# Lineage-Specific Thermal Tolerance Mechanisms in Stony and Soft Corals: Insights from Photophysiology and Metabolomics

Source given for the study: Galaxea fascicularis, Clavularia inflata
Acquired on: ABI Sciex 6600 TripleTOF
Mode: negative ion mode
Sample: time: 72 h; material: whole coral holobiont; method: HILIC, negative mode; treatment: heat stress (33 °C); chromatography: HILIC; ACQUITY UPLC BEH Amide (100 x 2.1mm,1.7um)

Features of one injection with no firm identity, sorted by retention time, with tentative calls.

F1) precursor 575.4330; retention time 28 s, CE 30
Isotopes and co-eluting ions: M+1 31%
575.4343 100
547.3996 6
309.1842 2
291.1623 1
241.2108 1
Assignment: Ion formula probably C35H59O6-. Estimated probability 0.60.
Peak formulas, by exact mass: 575.4343 C35H59O6- (precursor); 547.3996 C33H55O6- (loss of C2H4); 309.1842 C21H25O2-

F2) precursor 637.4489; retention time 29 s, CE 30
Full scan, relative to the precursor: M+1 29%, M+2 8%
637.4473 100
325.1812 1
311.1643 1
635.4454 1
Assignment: Ion formula probably C40H61O6-. A better scan would help confirm this. Estimated probability 0.70.
Peak formulas, by exact mass: 325.1812 C21H25O3-; 311.1643 C20H23O3-
Structure candidates for C40H62O6 [M-H]-, most likely first: CC(C)(C)c1cc(O)cc(C(C)(C)C)c1CCC(=O)OCCCCCCOC(=O)CCc1c(C(C)(C)C)cc(O)cc1C(C)(C)C: 0.10; none of these: 0.90

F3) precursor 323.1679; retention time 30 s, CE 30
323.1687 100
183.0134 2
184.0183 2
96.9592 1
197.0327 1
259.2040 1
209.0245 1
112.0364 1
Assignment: The ion is C18H27O3S-. This ion alone may not settle the call.

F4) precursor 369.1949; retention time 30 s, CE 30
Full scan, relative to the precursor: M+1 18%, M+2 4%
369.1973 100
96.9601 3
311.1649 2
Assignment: Ion formula probably C16H33O7S-. Likely class: Organic sulfuric acids and derivatives. Estimated probability 0.64.
Peak formulas, by exact mass: 369.1973 C16H33O7S- (precursor); 96.9601 HO4S-

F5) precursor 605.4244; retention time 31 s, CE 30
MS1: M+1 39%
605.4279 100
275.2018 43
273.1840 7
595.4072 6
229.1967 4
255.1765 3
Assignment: Tentative formulas, best first: C32H61O10-, score 0.71. The first would be C32H62O10 as [M-H]-. Under C32H61O10-: main product ions: 275.2018 C18H27O2-, 273.1840 C18H25O2-, 255.1765 C18H23O-, 229.1967 C17H25-. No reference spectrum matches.

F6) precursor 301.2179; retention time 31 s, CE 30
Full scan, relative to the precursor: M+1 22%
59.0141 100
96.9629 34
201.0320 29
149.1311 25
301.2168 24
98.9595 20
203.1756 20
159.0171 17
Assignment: The ion is C20H29O2-. A better scan would help confirm this.

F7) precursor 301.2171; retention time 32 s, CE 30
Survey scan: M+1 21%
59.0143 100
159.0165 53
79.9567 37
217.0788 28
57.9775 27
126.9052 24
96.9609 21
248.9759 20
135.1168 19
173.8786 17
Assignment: Ion formula probably C20H29O2-. Some main peaks are unassigned, so the spectrum may be mixed.

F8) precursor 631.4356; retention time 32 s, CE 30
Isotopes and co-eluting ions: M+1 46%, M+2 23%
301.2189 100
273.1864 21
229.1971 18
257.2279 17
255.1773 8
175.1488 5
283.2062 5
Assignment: Ion formula probably C41H59O5-.
Peak formulas, by exact mass: 301.2189 C20H29O2-; 283.2062 C20H27O-; 273.1864 C18H25O2-; 257.2279 C19H29-; 229.1971 C17H25-; 175.1488 C13H19-

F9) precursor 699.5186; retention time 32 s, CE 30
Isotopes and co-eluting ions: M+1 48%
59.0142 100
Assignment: Ion formula probably C43H71O7-. Estimated probability 0.88.
Peak formulas, by exact mass: 59.0142 C2H3O2-

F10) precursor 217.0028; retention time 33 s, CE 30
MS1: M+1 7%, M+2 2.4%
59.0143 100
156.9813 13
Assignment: Precursor loses C2H4O2 to 156.9813. Small ions: 59.0143 C2H3O2-. Tentative formulas, best first: C5H5N4O4S-, score 0.56; C4H11O6P2-, score 0.41. The first would be C5H6N4O4S as [M-H]-. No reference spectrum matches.

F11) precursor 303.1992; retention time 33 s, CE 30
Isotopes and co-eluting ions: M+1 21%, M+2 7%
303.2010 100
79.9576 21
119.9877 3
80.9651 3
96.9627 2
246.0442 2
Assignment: Ion formula probably C16H31O3S-. Estimated probability 0.54.
Peak formulas, by exact mass: 303.2010 C16H31O3S- (precursor); 80.9651 HO3S-

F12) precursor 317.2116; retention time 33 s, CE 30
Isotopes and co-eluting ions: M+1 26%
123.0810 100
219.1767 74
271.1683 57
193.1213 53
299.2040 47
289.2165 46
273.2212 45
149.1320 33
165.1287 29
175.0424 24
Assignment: Likely formula C20H30O3 ([M-H]-, ion C20H29O3-). Estimated probability 0.76.
Peak formulas, by exact mass: 289.2165 C19H29O2- (loss of CO); 273.2212 C19H29O- (loss of CO2); 271.1683 C18H23O2- (loss of C2H6O); 219.1767 C15H23O- (loss of C5H6O2); 165.1287 C11H17O-; 123.0810 C8H11O-

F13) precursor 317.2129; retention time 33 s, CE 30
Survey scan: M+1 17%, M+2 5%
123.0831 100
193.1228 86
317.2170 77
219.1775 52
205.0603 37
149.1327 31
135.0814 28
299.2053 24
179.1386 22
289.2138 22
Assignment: No confident formula. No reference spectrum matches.

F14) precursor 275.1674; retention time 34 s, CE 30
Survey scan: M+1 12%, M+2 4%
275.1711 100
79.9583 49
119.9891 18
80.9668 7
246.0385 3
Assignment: Tentative formulas, best first: C14H27O3S-, score 0.66. The first would be C14H28O3S as [M-H]-. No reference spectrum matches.

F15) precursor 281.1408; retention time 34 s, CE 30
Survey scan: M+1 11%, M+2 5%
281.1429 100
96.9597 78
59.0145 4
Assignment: Likely formula C12H26O5S ([M-H]-, ion C12H25O5S-). Estimated probability 0.86.
Peak formulas, by exact mass: 281.1429 C12H25O5S- (precursor); 96.9597 HO4S-; 59.0145 C2H3O2-

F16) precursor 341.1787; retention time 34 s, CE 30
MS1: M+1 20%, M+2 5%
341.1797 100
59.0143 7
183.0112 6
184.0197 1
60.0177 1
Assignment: Likely formula C18H30O4S ([M-H]-, ion C18H29O4S-). A better scan would help confirm this. Estimated probability 0.90.
Peak formulas, by exact mass: 341.1797 C18H29O4S- (precursor); 184.0197 C8H8O3S-•; 183.0112 C8H7O3S-; 59.0143 C2H3O2-

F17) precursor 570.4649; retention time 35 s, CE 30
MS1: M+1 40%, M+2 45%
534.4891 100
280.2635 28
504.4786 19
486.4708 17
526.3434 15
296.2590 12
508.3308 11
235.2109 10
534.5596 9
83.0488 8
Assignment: Tentatively the lipid Cer 34:2;O2 (C34H65NO3, [M+Cl]-). This ion alone may not settle the call. Estimated probability 0.61.
Peak formulas, by exact mass: 534.4891 C34H64NO3- (loss of HCl); 504.4786 C33H62NO2- (loss of CH3ClO); 486.4708 C33H60NO- (loss of CH5ClO2); 296.2590 C18H34NO2-; 280.2635 C18H34NO-

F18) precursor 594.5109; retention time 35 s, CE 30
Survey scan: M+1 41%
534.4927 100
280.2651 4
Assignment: Tentatively the lipid Cer 34:2;O2 (C34H65NO3, [M+CH3COO]-). Estimated probability 0.64.
Peak formulas, by exact mass: 534.4927 C34H64NO3- (loss of C2H4O2); 280.2651 C18H34NO-

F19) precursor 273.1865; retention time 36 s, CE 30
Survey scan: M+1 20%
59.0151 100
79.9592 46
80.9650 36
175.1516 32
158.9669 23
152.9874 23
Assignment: Ion formula probably C18H25O2-. This ion alone may not settle the call. Some main peaks are unassigned, so the spectrum may be mixed.

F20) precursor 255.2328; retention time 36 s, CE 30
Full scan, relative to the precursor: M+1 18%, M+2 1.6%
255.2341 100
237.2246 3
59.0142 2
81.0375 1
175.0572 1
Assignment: The ion is C16H31O2-. A better scan would help confirm this.

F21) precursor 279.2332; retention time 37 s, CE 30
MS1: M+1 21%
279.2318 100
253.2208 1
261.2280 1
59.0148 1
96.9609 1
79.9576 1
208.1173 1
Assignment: The ion is C18H31O2-. A better scan would help confirm this.

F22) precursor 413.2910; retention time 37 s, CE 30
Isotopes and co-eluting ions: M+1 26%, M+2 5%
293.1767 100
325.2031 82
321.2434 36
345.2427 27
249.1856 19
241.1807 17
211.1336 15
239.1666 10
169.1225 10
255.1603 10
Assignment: Ion formula probably C23H41O6-. Estimated probability 0.59.
Peak formulas, by exact mass: 345.2427 C22H33O3- (loss of CH8O3); 325.2031 C18H29O5- (loss of C5H12O); 321.2434 C20H33O3- (loss of C3H8O3); 255.1603 C14H23O4-; 249.1856 C16H25O2-; 241.1807 C14H25O3-; 239.1666 C14H23O3-; 211.1336 C12H19O3-; 169.1225 C10H17O2-

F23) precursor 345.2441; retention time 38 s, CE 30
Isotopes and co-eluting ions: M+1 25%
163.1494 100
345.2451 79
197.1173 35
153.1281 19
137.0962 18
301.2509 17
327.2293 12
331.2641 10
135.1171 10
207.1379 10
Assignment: Tentatively the lipid FA 22:5;O (C22H34O3, [M-H]-). Estimated probability 0.52.
Peak formulas, by exact mass: 345.2451 C22H33O3- (precursor); 207.1379 C13H19O2-; 197.1173 C11H17O3-; 163.1494 C12H19-; 153.1281 C10H17O-; 137.0962 C9H13O-; 135.1171 C10H15-

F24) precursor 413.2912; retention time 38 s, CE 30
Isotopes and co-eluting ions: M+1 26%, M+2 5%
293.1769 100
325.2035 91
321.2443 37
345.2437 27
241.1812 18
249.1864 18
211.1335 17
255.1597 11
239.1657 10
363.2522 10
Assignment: Ion formula probably C23H41O6-. Estimated probability 0.59.
Peak formulas, by exact mass: 363.2522 C22H35O4- (loss of CH6O2); 345.2437 C22H33O3- (loss of CH8O3); 325.2035 C18H29O5- (loss of C5H12O); 321.2443 C20H33O3- (loss of C3H8O3); 255.1597 C14H23O4-; 249.1864 C16H25O2-; 241.1812 C14H25O3-; 239.1657 C14H23O3-; 211.1335 C12H19O3-

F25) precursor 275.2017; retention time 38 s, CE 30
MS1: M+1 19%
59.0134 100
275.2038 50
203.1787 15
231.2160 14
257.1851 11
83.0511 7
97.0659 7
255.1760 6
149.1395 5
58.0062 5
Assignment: Likely formula C18H28O2 ([M-H]-, ion C18H27O2-). A better scan would help confirm this. Estimated probability 0.79.
Peak formulas, by exact mass: 275.2038 C18H27O2- (precursor); 97.0659 C6H9O-; 83.0511 C5H7O-; 59.0134 C2H3O2-

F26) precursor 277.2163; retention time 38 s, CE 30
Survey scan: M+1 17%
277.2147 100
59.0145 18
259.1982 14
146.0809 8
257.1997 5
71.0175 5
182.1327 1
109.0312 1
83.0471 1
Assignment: Ion formula probably C16H30NaO2-. This ion alone may not settle the call.

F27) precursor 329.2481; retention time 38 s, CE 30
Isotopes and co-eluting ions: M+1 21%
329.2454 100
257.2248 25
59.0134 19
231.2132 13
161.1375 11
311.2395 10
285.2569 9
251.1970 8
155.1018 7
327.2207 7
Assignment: Precursor loses H2O to 311.2395. Small ions: 59.0134 C2H3O2-. No confident formula. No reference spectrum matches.

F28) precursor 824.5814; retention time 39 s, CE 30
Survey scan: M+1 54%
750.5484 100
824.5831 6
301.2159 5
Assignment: The ion is C46H83NO9P-.

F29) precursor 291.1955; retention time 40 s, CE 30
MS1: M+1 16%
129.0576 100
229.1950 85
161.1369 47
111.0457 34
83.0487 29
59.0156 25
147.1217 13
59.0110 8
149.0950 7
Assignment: The ion is C18H27O3-. Some main peaks are unassigned, so the spectrum may be mixed.

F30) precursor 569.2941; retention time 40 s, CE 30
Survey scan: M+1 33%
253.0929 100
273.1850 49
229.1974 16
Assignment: Tentatively the lipid MGMG 18:5 (C27H42O9, [M+CH3COO]-). Estimated probability 0.57.
Peak formulas, by exact mass: 273.1850 C18H25O2-; 253.0929 C9H17O8-; 229.1974 C17H25-
